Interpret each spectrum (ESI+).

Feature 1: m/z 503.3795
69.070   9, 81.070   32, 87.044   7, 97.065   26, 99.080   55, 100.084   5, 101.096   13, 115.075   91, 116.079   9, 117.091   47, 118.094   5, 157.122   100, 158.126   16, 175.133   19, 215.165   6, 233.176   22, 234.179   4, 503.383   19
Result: By mass alone: 157.122 C9H17O2+, 117.091 C6H13O2+, 115.075 C6H11O2+, 101.096 C6H13O+, 99.080 C6H11O+, 97.065 C6H9O+, 87.044 C4H7O2+, 81.070 C6H9+, 69.070 C5H9+. Retention 11.4 min.

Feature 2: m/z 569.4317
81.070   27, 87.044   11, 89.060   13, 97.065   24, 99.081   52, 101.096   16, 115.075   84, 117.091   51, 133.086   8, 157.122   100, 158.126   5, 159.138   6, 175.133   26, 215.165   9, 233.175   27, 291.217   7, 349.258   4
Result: By mass alone: 159.138 C9H19O2+, 157.122 C9H17O2+, 117.091 C6H13O2+, 115.075 C6H11O2+, 101.096 C6H13O+, 99.081 C6H11O+, 97.065 C6H9O+, 89.060 C4H9O2+, 87.044 C4H7O2+, 81.070 C6H9+. Formula candidates: C35H57N2O4+ 0.42. Retention 11.7 min.

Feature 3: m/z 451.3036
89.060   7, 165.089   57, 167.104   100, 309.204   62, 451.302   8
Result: Best ion formula, uncertain: C24H44NaO6+. Retention 11.7 min.
Fragment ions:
  451.302 precursor
  309.204 C16H30NaO4+
  167.104 C8H16NaO2+
  165.089 C8H14NaO2+

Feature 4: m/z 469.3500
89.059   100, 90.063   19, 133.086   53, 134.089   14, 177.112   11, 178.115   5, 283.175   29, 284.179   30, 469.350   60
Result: Best ion formula, uncertain: C25H50NaO6+. Retention 11.6 min.

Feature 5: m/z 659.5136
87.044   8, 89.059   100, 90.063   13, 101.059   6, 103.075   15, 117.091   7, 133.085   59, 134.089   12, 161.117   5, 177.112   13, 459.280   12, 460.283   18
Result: By mass alone: 89.059 C4H9O2+, 87.044 C4H7O2+. Retention 11.5 min.

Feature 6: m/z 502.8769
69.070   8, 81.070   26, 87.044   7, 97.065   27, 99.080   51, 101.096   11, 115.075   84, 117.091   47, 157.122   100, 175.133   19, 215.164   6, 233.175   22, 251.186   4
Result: By mass alone: 157.122 C9H17O2+, 117.091 C6H13O2+, 115.075 C6H11O2+, 101.096 C6H13O+, 99.080 C6H11O+, 97.065 C6H9O+, 87.044 C4H7O2+, 81.070 C6H9+, 69.070 C5H9+. Retention 11.4 min.

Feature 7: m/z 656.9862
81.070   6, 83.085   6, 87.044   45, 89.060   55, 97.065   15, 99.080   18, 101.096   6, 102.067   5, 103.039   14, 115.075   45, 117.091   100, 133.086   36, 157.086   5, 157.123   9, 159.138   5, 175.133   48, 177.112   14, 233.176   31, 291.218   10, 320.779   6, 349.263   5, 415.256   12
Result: By mass alone: 159.138 C9H19O2+, 157.123 C9H17O2+, 157.086 C8H13O3+, 117.091 C6H13O2+, 115.075 C6H11O2+, 103.039 C4H7O3+, 101.096 C6H13O+, 99.080 C6H11O+, 97.065 C6H9O+, 89.060 C4H9O2+, 87.044 C4H7O2+, 83.085 C6H11+, 81.070 C6H9+. Retention 11.7 min.

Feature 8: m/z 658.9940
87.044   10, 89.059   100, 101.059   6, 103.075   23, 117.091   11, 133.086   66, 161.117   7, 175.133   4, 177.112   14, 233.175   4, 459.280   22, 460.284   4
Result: By mass alone: 89.059 C4H9O2+, 87.044 C4H7O2+. Retention 11.5 min.

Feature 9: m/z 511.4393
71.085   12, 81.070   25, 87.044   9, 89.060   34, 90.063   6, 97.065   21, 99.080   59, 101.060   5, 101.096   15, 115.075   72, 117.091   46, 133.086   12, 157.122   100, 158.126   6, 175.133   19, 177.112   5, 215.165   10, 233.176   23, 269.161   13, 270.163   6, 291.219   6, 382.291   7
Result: By mass alone: 157.122 C9H17O2+, 117.091 C6H13O2+, 115.075 C6H11O2+, 101.096 C6H13O+, 99.080 C6H11O+, 97.065 C6H9O+, 89.060 C4H9O2+, 87.044 C4H7O2+, 81.070 C6H9+, 71.085 C5H11+. Retention 11.5 min.

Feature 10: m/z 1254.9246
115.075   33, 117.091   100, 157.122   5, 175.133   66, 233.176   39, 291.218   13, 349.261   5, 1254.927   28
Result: Likely CC(O)COC(C)COC(C)COC(C)COC(C)COC(C)COC(C)COC(C)COC(C)COC(C)COC(C)COC(C)COC(C)COC(C)COC(C)COC(C)COC(C)COC(C)COC(C)COC(C)COC(C)CO (C63H128O22, [M+NH4]+). Retention 11.5 min.
Chance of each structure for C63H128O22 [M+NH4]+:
  73% CC(O)COC(C)COC(C)COC(C)COC(C)COC(C)COC(C)COC(C)COC(C)COC(C)COC(C)COC(C)COC(C)COC(C)COC(C)COC(C)COC(C)COC(C)COC(C)COC(C)COC(C)CO
  27% none of these
Fragment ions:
  1254.927 precursor
  291.218 C15H31O5+
  233.176 C12H25O4+
  175.133 C9H19O3+
  157.122 C9H17O2+
  117.091 C6H13O2+
  115.075 C6H11O2+

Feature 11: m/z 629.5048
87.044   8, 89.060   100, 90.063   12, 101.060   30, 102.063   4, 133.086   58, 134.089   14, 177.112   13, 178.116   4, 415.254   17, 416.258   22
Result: By mass alone: 101.060 C5H9O2+, 89.060 C4H9O2+, 87.044 C4H7O2+. Retention 11.7 min.

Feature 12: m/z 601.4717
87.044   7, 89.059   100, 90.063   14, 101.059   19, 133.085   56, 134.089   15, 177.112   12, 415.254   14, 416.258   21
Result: [M+NH4]+ of C30H62O10; probably Polidocanol, CCCCCCCCCCCCOCCOCCOCCOCCOCCOCCOCCOCCOCCO or a near isomer. Class: Organooxygen compounds. The selected precursor is its M+1 isotope peak. Retention 11.6 min.

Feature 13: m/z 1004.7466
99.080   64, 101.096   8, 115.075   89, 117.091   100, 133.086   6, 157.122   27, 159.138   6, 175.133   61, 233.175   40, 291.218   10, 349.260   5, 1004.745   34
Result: Likely formula C51H102O17 ([M+NH4]+, ion C51H106NO17+). Retention 11.6 min.
Fragment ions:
  1004.745 precursor
  349.260 C18H37O6+
  291.218 C15H31O5+
  233.175 C12H25O4+
  175.133 C9H19O3+
  159.138 C9H19O2+
  157.122 C9H17O2+
  117.091 C6H13O2+
  115.075 C6H11O2+
  101.096 C6H13O+
  99.080 C6H11O+

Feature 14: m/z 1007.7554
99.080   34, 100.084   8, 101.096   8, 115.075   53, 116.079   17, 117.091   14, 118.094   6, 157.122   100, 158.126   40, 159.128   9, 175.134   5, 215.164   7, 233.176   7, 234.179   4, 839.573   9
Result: By mass alone: 157.122 C9H17O2+, 117.091 C6H13O2+, 115.075 C6H11O2+, 101.096 C6H13O+, 99.080 C6H11O+. Retention 11.5 min.

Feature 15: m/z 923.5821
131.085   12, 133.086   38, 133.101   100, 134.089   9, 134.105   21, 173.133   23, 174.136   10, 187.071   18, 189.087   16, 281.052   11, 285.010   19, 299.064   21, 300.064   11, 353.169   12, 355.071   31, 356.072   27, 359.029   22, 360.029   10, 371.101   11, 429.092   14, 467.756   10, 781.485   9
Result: By mass alone: 173.133 C13H17+, 131.085 C10H11+. Retention 11.7 min.

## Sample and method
Organism or sample type: Escherichia coli
MS platform: Orbitrap ID-X
Study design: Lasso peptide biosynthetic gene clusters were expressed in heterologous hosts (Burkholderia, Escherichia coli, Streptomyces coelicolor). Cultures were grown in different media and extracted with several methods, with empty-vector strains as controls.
Method: Orbitrap ID-X LC-MS/MS
Medium: M20
Extract: XAD resin
Study: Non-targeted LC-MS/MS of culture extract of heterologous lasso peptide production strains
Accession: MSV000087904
